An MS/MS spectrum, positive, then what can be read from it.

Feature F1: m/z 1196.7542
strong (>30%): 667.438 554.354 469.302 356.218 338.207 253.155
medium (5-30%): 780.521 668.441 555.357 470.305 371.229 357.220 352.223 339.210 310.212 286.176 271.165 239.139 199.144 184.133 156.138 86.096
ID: Fragments with one fitting formula: 156.138 C9H18NO+, 86.096 C5H12N+. Formula: undetermined. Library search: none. Observed at 7.2 min.

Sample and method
Organism or sample type: Alternaria
Instrument: Q Exactive
Material: fungal culture extract
Time: 3 weeks
Method: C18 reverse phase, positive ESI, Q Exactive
Extract: ethyl acetate
Project: Chemical and Genetic Fungal Diversity
Keywords: LCMS, ALTERNARIA
